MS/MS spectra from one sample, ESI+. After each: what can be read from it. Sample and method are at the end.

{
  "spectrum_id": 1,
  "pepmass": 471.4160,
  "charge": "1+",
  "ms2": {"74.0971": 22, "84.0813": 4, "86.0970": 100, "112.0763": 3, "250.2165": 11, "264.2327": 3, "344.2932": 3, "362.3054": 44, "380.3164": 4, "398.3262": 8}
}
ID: Low-mass fragments fit 86.0970 C5H12N+, 74.0971 C4H12N+. Tentative formulas, best first: C27H55N2O4+ (61% of fragment height). RT 537 s.

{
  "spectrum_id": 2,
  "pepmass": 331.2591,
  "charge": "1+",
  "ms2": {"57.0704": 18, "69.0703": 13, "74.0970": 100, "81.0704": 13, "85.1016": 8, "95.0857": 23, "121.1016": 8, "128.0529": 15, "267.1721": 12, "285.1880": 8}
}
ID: Low-mass fragments fit 121.1016 C9H13+, 95.0857 C7H11+, 85.1016 C6H13+, 81.0704 C6H9+, 74.0970 C4H12N+, 69.0703 C5H9+, 57.0704 C4H9+. Tentative formulas, best first: C17H35N2O4+ (54% of fragment height). RT 484 s.

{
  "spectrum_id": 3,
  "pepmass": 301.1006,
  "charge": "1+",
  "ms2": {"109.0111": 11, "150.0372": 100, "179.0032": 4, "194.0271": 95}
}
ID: Ion formula probably C16H17N2O2S+. Estimated probability 0.69. RT 489 s.
Annotated peaks: 109.0111 C6H5S+ (C10H12N2O2 lost) | 150.0372 C8H8NS+ (C8H9NO2 lost) | 194.0271 C9H8NO2S+ (C7H9N lost)
Possible structures for C16H16N2O2S [M+H]+ (probability): CN(C(=S)N(C)c1ccc(C(=O)O)cc1)c1ccccc1 (in silico) (0.11) | not listed (0.89)

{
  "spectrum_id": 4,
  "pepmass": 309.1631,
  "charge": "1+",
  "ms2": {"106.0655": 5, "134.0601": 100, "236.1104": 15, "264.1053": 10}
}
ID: Neutral losses: C2H7N to 264.1053. Tentative formulas, best first: C16H25N2O2S+ (100% of fragment height). Top candidate: [M+H]+ of C16H24N2O2S. Under C16H25N2O2S+: fragments: 264.1053 C14H18NO2S+, 236.1104 C13H18NOS+, 134.0601 C8H8NO+, 106.0655 C7H8N+. RT 538 s.

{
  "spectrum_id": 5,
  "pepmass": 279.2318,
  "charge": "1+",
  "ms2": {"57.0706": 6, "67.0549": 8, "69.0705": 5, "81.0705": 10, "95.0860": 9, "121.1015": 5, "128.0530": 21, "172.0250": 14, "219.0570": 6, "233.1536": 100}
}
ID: Ion formula C18H31O2+; adduct and structure open. Some main peaks are unassigned, so the spectrum may be mixed. RT 540 s.

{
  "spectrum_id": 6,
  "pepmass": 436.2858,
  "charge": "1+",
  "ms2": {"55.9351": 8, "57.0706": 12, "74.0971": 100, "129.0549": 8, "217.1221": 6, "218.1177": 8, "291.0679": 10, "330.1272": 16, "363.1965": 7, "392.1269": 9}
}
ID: Low-mass fragments fit 129.0549 C6H9O3+, 74.0971 C4H12N+. Tentative formulas, best first: C28H38NO3+ (45% of fragment height). RT 491 s.

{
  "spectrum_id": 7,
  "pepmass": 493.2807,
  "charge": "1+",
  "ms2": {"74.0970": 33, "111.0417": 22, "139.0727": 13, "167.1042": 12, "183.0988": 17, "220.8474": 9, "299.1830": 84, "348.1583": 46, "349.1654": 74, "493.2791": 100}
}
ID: C22H46NaO8S+; most likely C22H46O8S as [M+Na]+. No structure assigned. Estimated probability 0.75. RT 467 s.
Annotated peaks: 111.0417 C4H8NaO2+ | 139.0727 C6H12NaO2+ | 167.1042 C8H16NaO2+ | 183.0988 C8H16NaO3+ | 299.1830 C14H28NaO5+ (C8H18O3S lost) | 493.2791 precursor
Possible structures for C22H46O8S [M+Na]+ (probability): CCCCOCCOCCOCCOCCOCCS(=O)CCOCCOCCCC (in silico) (0.19) | not listed (0.81)

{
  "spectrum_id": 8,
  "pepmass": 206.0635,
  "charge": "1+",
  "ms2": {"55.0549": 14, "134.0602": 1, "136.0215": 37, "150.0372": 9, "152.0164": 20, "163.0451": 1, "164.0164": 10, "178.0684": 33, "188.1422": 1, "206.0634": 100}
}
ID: Ion formula probably C11H12NOS+. Estimated probability 0.82. RT 528 s.
Annotated peaks: 55.0549 C4H7+ (C7H5NOS lost) | 136.0215 C7H6NS+ (C4H6O lost) | 150.0372 C8H8NS+ (C3H4O lost) | 152.0164 C7H6NOS+ (C4H6 lost) | 164.0164 C8H6NOS+ (C3H6 lost) | 178.0684 C10H12NS+ (CO lost) | 206.0634 precursor
Possible structures for C11H13NO2S [M+H-H2O]+ (probability): CC(C)(O)Cn1c(=O)sc2ccccc21 (in silico) (0.12) | not listed (0.88)

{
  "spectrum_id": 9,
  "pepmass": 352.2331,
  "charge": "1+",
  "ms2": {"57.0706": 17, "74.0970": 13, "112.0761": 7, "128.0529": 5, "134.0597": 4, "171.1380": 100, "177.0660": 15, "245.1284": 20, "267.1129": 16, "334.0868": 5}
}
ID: Ion formula probably C16H34NO7+. Estimated probability 0.78. RT 495 s.
Annotated peaks: 57.0706 C4H9+ | 171.1380 C10H19O2+ (C6H15NO5 lost)
Possible structures for C16H30O7 [M+NH4]+ (probability): 3-O-rhamnopyranosyl-3-hydroxydecanoic acid, CCCCCCCC(CC(=O)O)OC1OC(C)C(O)C(O)C1O (0.06) | COC(=O)CCCCCCCCOC1CC(O)C(O)C(CO)O1 (0.04) | not listed (0.90)

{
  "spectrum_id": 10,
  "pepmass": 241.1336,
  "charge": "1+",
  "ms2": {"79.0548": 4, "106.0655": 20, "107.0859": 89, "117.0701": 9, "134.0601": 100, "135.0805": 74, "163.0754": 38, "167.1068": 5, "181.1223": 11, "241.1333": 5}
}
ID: C15H17N2O+; most likely C15H16N2O as [M+H]+. No structure assigned. Estimated probability 0.88. RT 531 s.
Annotated peaks: 79.0548 C6H7+ (C9H10N2O lost) | 106.0655 C7H8N+ (C8H9NO lost) | 107.0859 C8H11+ (C7H6N2O lost) | 117.0701 C9H9+ (C6H8N2O lost) | 134.0601 C8H8NO+ (C7H9N lost) | 135.0805 C9H11O+ (C6H6N2 lost) | 241.1333 precursor
Possible structures for C15H16N2O [M+H]+ (probability): 1,3-Dimethyl-1,3-diphenylurea, CN(C(=O)N(C)c1ccccc1)c1ccccc1 (0.40) | not listed (0.60)

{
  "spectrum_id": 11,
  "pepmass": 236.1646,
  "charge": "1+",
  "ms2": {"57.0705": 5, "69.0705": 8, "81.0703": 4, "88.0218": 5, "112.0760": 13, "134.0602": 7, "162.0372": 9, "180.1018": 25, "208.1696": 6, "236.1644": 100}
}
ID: C14H22NO2+; most likely C14H21NO2 as [M+H]+. No structure assigned. Estimated probability 0.76. RT 548 s.
Annotated peaks: 57.0705 C4H9+ (C10H13NO2 lost) | 69.0705 C5H9+ (C9H13NO2 lost) | 81.0703 C6H9+ (C8H13NO2 lost) | 112.0760 C6H10NO+ (C8H12O lost) | 134.0602 C8H8NO+ (C6H14O lost) | 180.1018 C10H14NO2+ (C4H8 lost) | 208.1696 C13H22NO+ (CO lost) | 236.1644 precursor

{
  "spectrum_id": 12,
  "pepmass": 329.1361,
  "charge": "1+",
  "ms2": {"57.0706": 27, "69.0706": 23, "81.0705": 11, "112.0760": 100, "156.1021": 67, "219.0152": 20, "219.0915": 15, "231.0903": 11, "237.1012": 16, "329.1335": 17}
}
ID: Low-mass fragments fit 156.1021 C8H14NO2+, 112.0760 C6H10NO+, 81.0705 C6H9+. RT 487 s.

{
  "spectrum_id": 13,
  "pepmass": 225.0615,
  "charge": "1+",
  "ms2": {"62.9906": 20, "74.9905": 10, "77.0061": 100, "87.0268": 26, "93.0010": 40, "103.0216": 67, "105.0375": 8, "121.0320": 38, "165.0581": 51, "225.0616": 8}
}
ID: Tentative formulas, best first: C8H17O3S2+ (83% of fragment height). Top candidate: [M+H]+ of C8H16O3S2. Under C8H17O3S2+: fragment formulas: 165.0581 C6H13O3S+, 121.0320 C4H9O2S+, 105.0375 C4H9OS+, 103.0216 C4H7OS+, 93.0010 C2H5O2S+, 87.0268 C4H7S+, 77.0061 C2H5OS+, 74.9905 C2H3OS+, 62.9906 CH3OS+. RT 533 s.

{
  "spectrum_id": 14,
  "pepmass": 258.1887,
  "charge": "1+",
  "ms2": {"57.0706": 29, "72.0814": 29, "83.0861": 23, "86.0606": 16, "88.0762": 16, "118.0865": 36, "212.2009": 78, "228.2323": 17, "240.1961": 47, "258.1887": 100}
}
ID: Low-mass fragments fit 88.0762 C4H10NO+, 86.0606 C4H8NO+, 83.0861 C6H11+, 72.0814 C4H10N+. RT 467 s.

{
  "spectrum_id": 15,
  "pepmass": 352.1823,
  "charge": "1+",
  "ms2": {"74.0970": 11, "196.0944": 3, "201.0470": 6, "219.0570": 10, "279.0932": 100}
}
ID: Low-mass fragments fit 74.0970 C4H12N+. Tentative formulas, best first: C21H23FN3O+ (73% of fragment height). RT 465 s.

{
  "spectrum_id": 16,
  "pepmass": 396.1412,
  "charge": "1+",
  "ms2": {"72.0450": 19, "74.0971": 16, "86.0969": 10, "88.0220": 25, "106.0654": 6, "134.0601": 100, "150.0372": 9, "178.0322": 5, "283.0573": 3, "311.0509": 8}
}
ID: Tentative formulas, best first: C18H26N3O3S2+ (85% of fragment height); C26H22NOS+ (79% of fragment height). Top candidate: [M+H]+ of C18H25N3O3S2. Under C18H26N3O3S2+: main product ions: 178.0322 C9H8NOS+, 150.0372 C8H8NS+, 134.0601 C8H8NO+, 106.0654 C7H8N+, 88.0220 C3H6NS+, 86.0969 C5H12N+, 74.0971 C4H12N+, 72.0450 C3H6NO+. RT 511 s.

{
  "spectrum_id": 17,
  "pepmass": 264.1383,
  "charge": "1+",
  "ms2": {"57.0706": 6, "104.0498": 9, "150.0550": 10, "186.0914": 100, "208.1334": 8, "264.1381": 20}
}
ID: Neutral losses: C6H6 to 186.0914. Tentative formulas, best first: C18H18NO+ (56% of fragment height). Under C18H18NO+: fragment formulas: 186.0914 C12H12NO+, 104.0498 C7H6N+, 57.0706 C4H9+. RT 525 s.

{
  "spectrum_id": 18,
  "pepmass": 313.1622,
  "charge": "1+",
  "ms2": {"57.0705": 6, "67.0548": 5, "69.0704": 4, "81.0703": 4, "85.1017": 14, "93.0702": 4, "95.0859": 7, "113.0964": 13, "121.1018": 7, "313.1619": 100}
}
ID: Ion formula probably C14H26NaO6+. This ion alone may not settle the call. Estimated probability 0.56. RT 497 s.
Annotated peaks: 57.0705 C4H9+ | 67.0548 C5H7+ | 69.0704 C5H9+ | 81.0703 C6H9+ | 85.1017 C6H13+ | 93.0702 C7H9+ | 95.0859 C7H11+ | 113.0964 C7H13O+ | 121.1018 C9H13+ (C5H13NaO6 lost) | 313.1619 precursor

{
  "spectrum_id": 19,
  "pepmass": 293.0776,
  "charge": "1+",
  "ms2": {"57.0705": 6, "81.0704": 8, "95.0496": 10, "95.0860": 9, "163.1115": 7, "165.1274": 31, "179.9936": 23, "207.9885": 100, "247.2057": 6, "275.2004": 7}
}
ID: Tentative formulas, best first: C14H17N2OS2+ (73% of fragment height). Top candidate: [M+H]+ of C14H16N2OS2. Under C14H17N2OS2+: main product ions: 207.9885 C9H6NOS2+, 179.9936 C8H6NS2+, 163.1115 C11H15O+, 95.0860 C7H11+, 95.0496 C6H7O+, 81.0704 C6H9+, 57.0705 C4H9+. RT 528 s.

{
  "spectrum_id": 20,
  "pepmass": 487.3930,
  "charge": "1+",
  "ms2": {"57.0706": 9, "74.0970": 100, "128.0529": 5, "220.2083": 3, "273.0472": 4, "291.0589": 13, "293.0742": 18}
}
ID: Low-mass fragments fit 74.0970 C4H12N+. Tentative formulas, best first: C27H55N2O3S+ (44% of fragment height). RT 528 s.

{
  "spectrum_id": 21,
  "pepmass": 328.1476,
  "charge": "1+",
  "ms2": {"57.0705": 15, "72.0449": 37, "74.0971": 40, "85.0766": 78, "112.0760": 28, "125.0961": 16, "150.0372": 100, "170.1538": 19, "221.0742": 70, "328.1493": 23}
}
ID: Tentative formulas, best first: C18H22N3OS+ (89% of fragment height). Top candidate: [M+H]+ of C18H21N3OS. Under C18H22N3OS+: fragments: 221.0742 C11H13N2OS+, 150.0372 C8H8NS+, 125.0961 C8H13O+, 112.0760 C6H10NO+, 85.0766 C4H9N2+, 74.0971 C4H12N+, 72.0449 C3H6NO+, 57.0705 C4H9+. RT 499 s.

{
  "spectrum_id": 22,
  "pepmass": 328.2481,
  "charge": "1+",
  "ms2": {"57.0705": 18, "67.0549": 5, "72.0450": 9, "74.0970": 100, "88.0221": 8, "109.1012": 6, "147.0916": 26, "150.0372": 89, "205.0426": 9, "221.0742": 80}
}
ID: Ion formula probably C18H34NO4+. Some main peaks are unassigned, so the spectrum may be mixed. RT 465 s.

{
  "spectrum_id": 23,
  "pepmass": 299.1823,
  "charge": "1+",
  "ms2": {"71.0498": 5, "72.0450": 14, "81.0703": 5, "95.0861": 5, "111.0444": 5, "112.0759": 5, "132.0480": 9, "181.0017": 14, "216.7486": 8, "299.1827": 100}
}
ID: Low-mass fragments fit 95.0861 C7H11+, 81.0703 C6H9+, 72.0450 C3H6NO+, 71.0498 C4H7O+. RT 477 s.

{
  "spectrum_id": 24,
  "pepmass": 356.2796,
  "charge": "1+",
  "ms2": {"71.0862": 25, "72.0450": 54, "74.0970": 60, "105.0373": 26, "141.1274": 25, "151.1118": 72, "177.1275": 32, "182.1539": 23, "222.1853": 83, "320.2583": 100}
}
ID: C20H38NO4+; most likely C20H37NO4 as [M+H]+. No structure assigned. Estimated probability 0.86. RT 495 s.
Annotated peaks: 71.0862 C5H11+ | 72.0450 C3H6NO+ | 74.0970 C4H12N+ | 141.1274 C9H17O+ | 151.1118 C10H15O+ | 177.1275 C12H17O+ (C8H21NO3 lost) | 182.1539 C11H20NO+ (C9H18O3 lost) | 222.1853 C14H24NO+ (C6H14O3 lost)

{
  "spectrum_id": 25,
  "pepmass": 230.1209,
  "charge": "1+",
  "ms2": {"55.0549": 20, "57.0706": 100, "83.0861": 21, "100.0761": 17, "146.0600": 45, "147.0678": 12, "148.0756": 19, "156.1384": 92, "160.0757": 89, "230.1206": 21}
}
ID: Ion formula probably C11H20NO2S+. Estimated probability 0.66. RT 524 s.
Annotated peaks: 55.0549 C4H7+ (C7H13NO2S lost) | 57.0706 C4H9+ (C7H11NO2S lost) | 83.0861 C6H11+ (C5H9NO2S lost) | 100.0761 C5H10NO+ (C6H10OS lost) | 148.0756 C9H10NO+ (C2H10OS lost) | 156.1384 C9H18NO+ (C2H2OS lost) | 230.1206 precursor

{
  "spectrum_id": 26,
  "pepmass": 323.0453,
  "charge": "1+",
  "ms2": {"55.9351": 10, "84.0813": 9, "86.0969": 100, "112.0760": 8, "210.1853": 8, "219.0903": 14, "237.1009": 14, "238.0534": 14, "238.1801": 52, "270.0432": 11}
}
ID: Low-mass fragments fit 112.0760 C6H10NO+, 86.0969 C5H12N+, 84.0813 C5H10N+. RT 490 s.

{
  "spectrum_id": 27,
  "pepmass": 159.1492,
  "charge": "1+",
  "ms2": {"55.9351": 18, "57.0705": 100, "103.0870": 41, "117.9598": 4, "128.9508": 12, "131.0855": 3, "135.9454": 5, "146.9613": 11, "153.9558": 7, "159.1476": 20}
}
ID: C8H19N2O+; most likely C8H18N2O as [M+H]+. No structure assigned. This spectrum alone may not be enough to confirm it. Estimated probability 0.70. RT 522 s.
Annotated peaks: 57.0705 C4H9+ (C4H10N2O lost) | 103.0870 C4H11N2O+ (C4H8 lost)
Possible structures for C8H18N2O [M+H]+ (probability): N-Nitrosodibutylamine (NDBA), CCCCN(CCCC)N=O (0.15) | N,N-bis(2-methylpropyl)nitrous amide, CC(C)CN(CC(C)C)N=O (0.03) | not listed (0.82)

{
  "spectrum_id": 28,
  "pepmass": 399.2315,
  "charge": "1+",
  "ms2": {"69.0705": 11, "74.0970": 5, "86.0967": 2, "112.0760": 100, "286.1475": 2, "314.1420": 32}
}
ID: Tentative formulas, best first: C20H35N2O4S+ (100% of fragment height). Top candidate: [M+H]+ of C20H34N2O4S. Under C20H35N2O4S+: main product ions: 314.1420 C15H24NO4S+, 112.0760 C6H10NO+, 74.0970 C4H12N+, 69.0705 C5H9+. RT 518 s.

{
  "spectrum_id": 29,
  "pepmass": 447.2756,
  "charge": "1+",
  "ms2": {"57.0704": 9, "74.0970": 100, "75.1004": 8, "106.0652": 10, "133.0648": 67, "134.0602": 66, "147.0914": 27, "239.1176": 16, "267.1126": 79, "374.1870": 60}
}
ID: Ion formula probably C27H35N4O2+. Estimated probability 0.55. RT 506 s.
Annotated peaks: 57.0704 C4H9+ | 74.0970 C4H12N+ | 106.0652 C7H8N+ | 133.0648 C9H9O+ | 134.0602 C8H8NO+ | 147.0914 C9H11N2+ | 239.1176 C15H15N2O+ | 267.1126 C16H15N2O2+ (C11H20N2 lost) | 374.1870 C23H24N3O2+ (C4H11N lost)

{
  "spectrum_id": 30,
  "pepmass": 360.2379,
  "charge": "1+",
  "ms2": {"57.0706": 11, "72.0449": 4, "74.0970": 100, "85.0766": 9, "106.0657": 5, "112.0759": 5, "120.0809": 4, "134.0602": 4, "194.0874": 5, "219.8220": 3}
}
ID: Ion formula probably C18H34NO6+. Estimated probability 0.54. RT 474 s.
Annotated peaks: 57.0706 C4H9+ | 74.0970 C4H12N+ | 106.0657 C7H8N+ | 112.0759 C6H10NO+ | 120.0809 C8H10N+

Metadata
Instrument: Q Exactive HF
Preparation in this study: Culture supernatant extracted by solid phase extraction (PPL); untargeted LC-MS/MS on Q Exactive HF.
Extract: solid phase extraction (PPL)
Material: culture supernatant
Project: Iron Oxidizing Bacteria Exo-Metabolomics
